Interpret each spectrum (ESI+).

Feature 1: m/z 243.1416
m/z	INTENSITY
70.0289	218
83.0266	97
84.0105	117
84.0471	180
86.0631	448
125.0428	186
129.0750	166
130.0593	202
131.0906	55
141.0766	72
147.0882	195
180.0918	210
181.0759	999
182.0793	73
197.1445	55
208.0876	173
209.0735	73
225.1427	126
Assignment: No annotation. It comes off at 22 s.

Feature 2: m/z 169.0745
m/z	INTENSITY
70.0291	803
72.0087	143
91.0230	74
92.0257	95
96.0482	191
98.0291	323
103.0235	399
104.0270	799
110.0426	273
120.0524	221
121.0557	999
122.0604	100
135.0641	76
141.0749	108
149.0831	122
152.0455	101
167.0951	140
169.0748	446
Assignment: No confident match or formula. It comes off at 25 s.

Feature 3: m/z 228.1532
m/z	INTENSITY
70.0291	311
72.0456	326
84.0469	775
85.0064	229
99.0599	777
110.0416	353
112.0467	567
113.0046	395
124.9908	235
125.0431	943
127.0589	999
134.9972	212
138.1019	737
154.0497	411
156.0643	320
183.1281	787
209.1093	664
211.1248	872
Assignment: Not annotated. It comes off at 27 s.

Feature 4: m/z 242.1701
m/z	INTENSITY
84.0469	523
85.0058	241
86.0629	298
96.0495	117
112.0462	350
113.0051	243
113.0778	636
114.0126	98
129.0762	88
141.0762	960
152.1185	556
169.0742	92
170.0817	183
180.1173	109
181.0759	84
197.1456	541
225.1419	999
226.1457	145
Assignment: Precursor loses NH3 to 225.1419. Low-mass fragments fit 152.1185 C8H14N3+. It comes off at 39 s.

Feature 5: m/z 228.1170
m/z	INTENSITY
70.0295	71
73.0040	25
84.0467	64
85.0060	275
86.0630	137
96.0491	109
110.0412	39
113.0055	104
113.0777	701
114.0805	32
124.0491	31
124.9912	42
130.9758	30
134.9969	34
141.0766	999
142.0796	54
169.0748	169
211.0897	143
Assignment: Precursor loses NH3 to 211.0897. It comes off at 41 s.

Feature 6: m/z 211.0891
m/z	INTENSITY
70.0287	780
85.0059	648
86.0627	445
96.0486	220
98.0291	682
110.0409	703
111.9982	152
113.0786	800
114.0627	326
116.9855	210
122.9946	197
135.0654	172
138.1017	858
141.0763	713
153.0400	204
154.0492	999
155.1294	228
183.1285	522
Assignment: Low-mass fragments fit 135.0654 C5H11O4+, 70.0287 C3H4NO+. It comes off at 46 s.

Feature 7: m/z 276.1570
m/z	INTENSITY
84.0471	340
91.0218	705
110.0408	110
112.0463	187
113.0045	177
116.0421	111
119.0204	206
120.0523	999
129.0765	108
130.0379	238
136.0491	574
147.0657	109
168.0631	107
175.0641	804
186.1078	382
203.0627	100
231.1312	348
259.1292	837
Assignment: Precursor loses NH3 to 259.1292. It comes off at 48 s.

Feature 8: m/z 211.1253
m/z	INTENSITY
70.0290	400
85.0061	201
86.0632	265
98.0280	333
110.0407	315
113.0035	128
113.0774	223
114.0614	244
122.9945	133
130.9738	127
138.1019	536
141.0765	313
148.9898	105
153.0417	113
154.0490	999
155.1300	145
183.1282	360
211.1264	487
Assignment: Unknown. It comes off at 53 s.

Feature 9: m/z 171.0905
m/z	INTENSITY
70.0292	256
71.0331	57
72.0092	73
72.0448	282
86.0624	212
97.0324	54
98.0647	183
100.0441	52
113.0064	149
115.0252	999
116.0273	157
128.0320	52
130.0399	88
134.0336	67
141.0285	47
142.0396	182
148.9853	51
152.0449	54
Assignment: No annotation. It comes off at 55 s.

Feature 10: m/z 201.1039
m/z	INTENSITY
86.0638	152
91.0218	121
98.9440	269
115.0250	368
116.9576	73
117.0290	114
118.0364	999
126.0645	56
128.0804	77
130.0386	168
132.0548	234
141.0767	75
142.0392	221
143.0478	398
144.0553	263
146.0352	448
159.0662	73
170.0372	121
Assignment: No annotation. It comes off at 57 s.

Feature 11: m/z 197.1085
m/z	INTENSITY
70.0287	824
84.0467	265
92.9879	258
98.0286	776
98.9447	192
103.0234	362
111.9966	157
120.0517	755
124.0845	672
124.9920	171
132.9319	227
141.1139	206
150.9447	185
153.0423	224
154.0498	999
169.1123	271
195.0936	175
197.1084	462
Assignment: Precursor loses CO to 169.1123. It comes off at 61 s.

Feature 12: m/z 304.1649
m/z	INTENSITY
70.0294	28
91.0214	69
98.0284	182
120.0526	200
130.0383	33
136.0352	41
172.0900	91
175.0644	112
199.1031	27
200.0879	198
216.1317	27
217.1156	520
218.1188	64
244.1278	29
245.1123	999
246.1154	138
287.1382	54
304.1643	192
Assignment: Reads as magnesium adduct ion (MgC14H29O3Cl+). (p = 0.91). It comes off at 62 s.

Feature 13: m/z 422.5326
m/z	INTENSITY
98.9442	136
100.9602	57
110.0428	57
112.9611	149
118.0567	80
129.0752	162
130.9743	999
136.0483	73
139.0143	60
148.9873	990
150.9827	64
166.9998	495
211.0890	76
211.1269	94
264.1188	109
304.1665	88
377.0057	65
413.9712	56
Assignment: Reads as inorganic or metal-containing ion. (p = 0.80). It comes off at 63 s.

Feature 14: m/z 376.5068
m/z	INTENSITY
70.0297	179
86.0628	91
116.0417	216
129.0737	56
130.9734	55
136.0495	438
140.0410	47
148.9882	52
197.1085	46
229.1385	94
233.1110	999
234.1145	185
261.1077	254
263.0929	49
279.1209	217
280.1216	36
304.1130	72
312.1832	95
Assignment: Reads as inorganic or metal-containing ion. A better scan would help confirm this. (p = 0.65). It comes off at 66 s.

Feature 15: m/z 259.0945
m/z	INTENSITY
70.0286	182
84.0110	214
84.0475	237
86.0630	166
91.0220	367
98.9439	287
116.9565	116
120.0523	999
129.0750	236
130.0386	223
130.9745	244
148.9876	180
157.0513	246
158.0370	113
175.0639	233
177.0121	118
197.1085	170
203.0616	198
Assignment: Low-mass fragments fit 157.0513 C8H5N4+, 70.0286 C3H4NO+. It comes off at 70 s.

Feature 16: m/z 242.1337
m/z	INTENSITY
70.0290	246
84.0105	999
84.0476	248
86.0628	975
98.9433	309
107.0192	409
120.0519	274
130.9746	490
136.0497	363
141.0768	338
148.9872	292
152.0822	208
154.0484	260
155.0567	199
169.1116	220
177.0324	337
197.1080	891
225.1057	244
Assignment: Precursor loses NH3 to 225.1057. Low-mass fragments fit 152.0822 C7H10N3O+, 70.0290 C3H4NO+. It comes off at 84 s.

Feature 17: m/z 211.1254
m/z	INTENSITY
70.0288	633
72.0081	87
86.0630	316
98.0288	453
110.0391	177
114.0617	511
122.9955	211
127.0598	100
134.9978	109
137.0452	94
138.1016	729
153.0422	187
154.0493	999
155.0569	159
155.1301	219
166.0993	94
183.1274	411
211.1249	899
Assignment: No confident match or formula. It comes off at 84 s.

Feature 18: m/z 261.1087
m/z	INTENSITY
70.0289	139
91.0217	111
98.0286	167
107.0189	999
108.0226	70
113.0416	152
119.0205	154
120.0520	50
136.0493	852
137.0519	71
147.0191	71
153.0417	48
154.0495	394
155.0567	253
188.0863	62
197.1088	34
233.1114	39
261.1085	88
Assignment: Low-mass fragments fit 154.0495 C7H8NO3+, 70.0289 C3H4NO+. It comes off at 89 s.

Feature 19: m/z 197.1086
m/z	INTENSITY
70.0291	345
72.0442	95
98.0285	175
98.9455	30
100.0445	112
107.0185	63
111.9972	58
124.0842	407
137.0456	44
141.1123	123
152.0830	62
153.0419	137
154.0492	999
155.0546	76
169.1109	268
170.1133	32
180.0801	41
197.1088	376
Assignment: Unassigned. It comes off at 94 s.

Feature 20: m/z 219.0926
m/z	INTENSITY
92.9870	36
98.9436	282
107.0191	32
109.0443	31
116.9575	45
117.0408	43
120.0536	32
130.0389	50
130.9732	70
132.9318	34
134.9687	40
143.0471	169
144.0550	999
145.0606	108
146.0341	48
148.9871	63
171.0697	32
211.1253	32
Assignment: Reads as inorganic or metal-containing ion. A better scan would help confirm this. (p = 0.77). It comes off at 99 s.

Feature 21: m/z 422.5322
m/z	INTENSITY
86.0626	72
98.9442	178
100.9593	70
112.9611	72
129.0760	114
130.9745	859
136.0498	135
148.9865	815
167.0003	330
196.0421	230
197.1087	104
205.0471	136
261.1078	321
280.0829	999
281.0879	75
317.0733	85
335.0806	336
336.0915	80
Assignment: Reads as inorganic or metal-containing ion. A better scan would help confirm this. (p = 0.78). It comes off at 99 s.

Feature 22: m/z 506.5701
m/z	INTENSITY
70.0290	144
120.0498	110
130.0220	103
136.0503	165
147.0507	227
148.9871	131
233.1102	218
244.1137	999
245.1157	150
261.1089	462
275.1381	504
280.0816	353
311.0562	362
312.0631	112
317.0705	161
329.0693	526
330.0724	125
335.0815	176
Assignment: Low-mass fragments fit 70.0290 C3H4NO+. It comes off at 108 s.

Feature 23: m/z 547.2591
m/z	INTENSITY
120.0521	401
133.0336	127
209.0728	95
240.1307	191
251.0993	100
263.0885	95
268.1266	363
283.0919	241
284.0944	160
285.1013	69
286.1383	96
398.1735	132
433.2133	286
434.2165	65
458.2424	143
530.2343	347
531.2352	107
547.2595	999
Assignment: No confident match or formula. It comes off at 109 s.

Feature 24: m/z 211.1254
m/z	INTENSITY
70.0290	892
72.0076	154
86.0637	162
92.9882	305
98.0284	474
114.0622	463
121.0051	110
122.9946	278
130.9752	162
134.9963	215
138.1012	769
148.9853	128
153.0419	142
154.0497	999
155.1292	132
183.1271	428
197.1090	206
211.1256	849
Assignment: No confident match or formula. It comes off at 120 s.

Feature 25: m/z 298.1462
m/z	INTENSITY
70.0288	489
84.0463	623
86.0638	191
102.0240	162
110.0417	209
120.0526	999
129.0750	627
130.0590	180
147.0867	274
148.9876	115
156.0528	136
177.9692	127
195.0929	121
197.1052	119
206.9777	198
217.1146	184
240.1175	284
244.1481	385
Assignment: Low-mass fragments fit 70.0288 C3H4NO+. It comes off at 121 s.

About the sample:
Organism listed for the study: Skin microbe isolates
Mass spectrometer: impact HD
Sample metadata: medium: TSB; extract: SPE HLB, 100% MeOH elution; setting: human skin isolate; material: culture extract of skin isolate
Data set: Human Skin Microbiome Isolates
